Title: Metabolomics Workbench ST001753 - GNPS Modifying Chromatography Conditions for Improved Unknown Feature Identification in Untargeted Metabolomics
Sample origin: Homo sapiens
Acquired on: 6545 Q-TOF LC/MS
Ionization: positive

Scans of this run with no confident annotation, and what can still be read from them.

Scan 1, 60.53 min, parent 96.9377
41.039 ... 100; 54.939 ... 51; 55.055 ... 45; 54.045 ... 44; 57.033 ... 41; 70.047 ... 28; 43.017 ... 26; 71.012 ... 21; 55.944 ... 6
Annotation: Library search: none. No formula scored well.

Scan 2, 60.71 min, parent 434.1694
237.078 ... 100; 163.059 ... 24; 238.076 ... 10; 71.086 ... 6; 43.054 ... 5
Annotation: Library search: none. No formula scored well. By mass alone: 71.086 C5H11+, 43.054 C3H7+.

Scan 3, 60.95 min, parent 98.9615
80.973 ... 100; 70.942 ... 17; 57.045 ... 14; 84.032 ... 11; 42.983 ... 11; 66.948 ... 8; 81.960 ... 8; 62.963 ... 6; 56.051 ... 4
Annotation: Reads as inorganic or metal-containing ion.

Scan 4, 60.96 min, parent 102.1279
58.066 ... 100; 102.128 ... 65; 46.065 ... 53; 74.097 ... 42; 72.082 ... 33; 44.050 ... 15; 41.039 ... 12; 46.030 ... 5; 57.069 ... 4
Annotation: [M+H]+ of C6H15N; a weak lead is Triethylamine, CCN(CC)CC or something close to it. Likely class: Organonitrogen compounds.
Candidates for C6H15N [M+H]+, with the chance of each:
  Triethylamine, CCN(CC)CC (0.48)
  other (0.52)
Peak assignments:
  m/z 41.039 C3H5+
  m/z 44.050 C2H6N+
  m/z 46.065 C2H8N+
  m/z 57.069 C4H9+
  m/z 58.066 C3H8N+
  m/z 72.082 C4H10N+
  m/z 74.097 C4H12N+
  m/z 102.128 C6H16N+ precursor

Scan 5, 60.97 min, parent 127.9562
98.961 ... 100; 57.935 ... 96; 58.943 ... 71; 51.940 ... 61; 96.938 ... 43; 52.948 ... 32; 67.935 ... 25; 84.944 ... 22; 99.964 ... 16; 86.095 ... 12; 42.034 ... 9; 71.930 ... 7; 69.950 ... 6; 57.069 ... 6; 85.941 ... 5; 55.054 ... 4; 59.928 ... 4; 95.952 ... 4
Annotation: Reads as inorganic or metal-containing ion.

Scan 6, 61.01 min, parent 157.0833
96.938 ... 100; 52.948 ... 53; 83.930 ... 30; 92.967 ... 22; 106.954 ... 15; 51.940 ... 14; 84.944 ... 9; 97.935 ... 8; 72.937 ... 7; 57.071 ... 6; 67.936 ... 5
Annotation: Reads as inorganic or metal-containing ion.

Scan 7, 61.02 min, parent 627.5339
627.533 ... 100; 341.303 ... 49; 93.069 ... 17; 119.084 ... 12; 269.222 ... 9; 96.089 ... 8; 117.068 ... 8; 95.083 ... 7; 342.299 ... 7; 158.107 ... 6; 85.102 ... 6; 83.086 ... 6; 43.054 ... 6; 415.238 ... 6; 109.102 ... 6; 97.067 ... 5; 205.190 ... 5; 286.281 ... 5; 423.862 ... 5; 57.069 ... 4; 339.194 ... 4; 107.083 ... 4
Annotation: Ion formula probably C41H71O4+.
Peak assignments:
  m/z 43.054 C3H7+
  m/z 57.069 C4H9+
  m/z 83.086 C6H11+
  m/z 85.102 C6H13+
  m/z 93.069 C7H9+
  m/z 109.102 C8H13+
  m/z 341.303 C21H41O3+
  m/z 627.533 C41H71O4+ precursor

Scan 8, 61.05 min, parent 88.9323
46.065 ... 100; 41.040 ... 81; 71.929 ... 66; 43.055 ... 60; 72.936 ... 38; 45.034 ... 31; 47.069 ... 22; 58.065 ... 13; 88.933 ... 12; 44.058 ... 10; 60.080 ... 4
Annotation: Probably not a sample metabolite as such: iron adduct ion, FeHO2+.

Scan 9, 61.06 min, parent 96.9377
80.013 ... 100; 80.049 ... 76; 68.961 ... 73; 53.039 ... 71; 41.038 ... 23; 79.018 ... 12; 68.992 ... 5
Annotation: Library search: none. No formula scored well.

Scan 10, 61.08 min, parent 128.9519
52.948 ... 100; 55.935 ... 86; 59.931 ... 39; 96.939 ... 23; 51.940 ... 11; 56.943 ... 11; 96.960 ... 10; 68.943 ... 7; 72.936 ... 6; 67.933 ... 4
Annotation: Reads as inorganic or metal-containing ion.

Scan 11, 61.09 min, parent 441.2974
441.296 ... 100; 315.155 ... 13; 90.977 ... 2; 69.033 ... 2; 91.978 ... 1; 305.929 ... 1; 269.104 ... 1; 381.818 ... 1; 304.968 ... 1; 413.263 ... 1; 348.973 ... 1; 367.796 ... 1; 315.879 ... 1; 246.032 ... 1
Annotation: Ion C26H42NaO4+, likely [M+Na]+ of C26H42O4; structure open. Likely class: Benzene and substituted derivatives.
Candidates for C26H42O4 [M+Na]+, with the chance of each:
  Diisononyl phthalate, CC(C)CCCCCCOC(=O)c1ccccc1C(=O)OCCCCCCC(C)C (0.23)
  bis(2,5-dimethylheptyl) benzene-1,2-dicarboxylate, CCC(C)CCC(C)COC(=O)c1ccccc1C(=O)OCC(C)CCC(C)CC (0.09)
  Bis(3,5,5-trimethylhexyl) phthalate, CC(CCOC(=O)c1ccccc1C(=O)OCCC(C)CC(C)(C)C)CC(C)(C)C (0.07)
  bis(2-ethylheptyl) benzene-1,2-dicarboxylate, CCCCCC(CC)COC(=O)c1ccccc1C(=O)OCC(CC)CCCCC (0.05)
  CCC(C)CCCCCOC(=O)c1ccccc1C(=O)OCC(C)CCC(C)CC (0.05)
  other (0.51)
Peak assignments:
  m/z 69.033 C4H5O+
  m/z 315.155 C17H24NaO4+
  m/z 413.263 C24H38NaO4+
  m/z 441.296 C26H42NaO4+ precursor

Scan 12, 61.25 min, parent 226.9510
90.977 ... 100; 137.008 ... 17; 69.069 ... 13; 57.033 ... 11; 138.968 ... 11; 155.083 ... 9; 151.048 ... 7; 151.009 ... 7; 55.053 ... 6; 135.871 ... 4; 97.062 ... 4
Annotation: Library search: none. No formula scored well.

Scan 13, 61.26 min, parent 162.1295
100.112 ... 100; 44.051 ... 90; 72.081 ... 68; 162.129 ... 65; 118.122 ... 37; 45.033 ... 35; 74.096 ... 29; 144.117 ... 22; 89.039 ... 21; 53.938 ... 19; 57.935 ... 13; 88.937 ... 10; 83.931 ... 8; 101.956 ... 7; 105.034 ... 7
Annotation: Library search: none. No formula scored well. By mass alone: 100.112 C6H14N+, 89.039 C7H5+, 74.096 C4H12N+, 72.081 C4H10N+, 44.051 C2H6N+.

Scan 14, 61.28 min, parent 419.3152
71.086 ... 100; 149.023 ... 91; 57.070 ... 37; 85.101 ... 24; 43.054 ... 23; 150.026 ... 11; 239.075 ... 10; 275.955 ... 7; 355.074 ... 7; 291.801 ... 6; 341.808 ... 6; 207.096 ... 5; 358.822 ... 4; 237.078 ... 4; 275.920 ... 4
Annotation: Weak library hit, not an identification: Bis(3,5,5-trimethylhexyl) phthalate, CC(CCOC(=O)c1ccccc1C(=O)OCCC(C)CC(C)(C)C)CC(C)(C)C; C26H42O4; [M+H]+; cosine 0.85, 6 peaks. Formula candidates: C26H43O4+ 0.60. The first would be C26H42O4 as [M+H]+. If C26H43O4+: assigned ions: 149.023 C8H5O3+, 85.101 C6H13+, 71.086 C5H11+, 57.070 C4H9+, 43.054 C3H7+.

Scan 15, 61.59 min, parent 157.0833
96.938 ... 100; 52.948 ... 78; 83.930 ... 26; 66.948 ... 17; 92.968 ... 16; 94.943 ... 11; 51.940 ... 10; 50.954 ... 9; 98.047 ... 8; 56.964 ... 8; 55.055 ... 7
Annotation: Reads as inorganic or metal-containing ion.

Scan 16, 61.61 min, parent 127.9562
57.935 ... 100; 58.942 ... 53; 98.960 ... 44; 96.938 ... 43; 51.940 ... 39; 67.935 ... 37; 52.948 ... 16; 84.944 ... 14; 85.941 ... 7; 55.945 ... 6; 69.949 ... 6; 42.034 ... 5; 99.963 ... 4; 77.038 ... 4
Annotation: Reads as inorganic or metal-containing ion.

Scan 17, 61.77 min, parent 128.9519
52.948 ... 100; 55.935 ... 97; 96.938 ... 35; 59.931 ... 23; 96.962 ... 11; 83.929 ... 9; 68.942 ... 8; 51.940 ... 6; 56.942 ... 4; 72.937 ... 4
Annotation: Reads as inorganic or metal-containing ion.

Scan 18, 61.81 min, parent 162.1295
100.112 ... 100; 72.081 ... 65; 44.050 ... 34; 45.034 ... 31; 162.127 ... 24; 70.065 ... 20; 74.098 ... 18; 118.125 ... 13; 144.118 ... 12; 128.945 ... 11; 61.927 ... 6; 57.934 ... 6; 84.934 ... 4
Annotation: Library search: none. No formula scored well. Neutral losses: H2O to 144.118. By mass alone: 100.112 C6H14N+, 72.081 C4H10N+, 44.050 C2H6N+.

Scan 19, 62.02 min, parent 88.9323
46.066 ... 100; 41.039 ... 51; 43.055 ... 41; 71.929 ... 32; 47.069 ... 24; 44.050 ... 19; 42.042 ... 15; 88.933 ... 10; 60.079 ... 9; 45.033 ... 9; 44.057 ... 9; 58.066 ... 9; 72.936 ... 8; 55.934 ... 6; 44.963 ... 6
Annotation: Probably not a sample metabolite as such: iron adduct ion, FeHO2+.

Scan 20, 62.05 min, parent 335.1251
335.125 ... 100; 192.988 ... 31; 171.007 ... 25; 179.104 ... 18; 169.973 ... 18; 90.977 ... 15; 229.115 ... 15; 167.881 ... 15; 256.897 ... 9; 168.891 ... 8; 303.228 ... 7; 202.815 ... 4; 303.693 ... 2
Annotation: [M+Na]+ of C19H20O4; a weak lead is Benzyl butyl phthalate, CCCCOC(=O)c1ccccc1C(=O)OCc1ccccc1 or something close to it.

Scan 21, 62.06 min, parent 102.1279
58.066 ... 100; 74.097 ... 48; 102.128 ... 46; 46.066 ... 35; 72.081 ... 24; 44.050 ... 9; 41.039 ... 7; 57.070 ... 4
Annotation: [M+H]+ of C6H15N; a weak lead is Triethylamine, CCN(CC)CC or something close to it. Likely class: Organonitrogen compounds.
Candidates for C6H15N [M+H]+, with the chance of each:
  Triethylamine, CCN(CC)CC (0.48)
  other (0.52)
Peak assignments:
  m/z 41.039 C3H5+
  m/z 44.050 C2H6N+
  m/z 46.066 C2H8N+
  m/z 57.070 C4H9+
  m/z 58.066 C3H8N+
  m/z 72.081 C4H10N+
  m/z 74.097 C4H12N+
  m/z 102.128 C6H16N+ precursor

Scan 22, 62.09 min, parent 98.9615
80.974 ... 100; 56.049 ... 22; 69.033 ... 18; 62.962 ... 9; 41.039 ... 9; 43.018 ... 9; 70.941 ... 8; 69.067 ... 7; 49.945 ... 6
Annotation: Reads as inorganic or metal-containing ion. This scan alone may not settle the call.
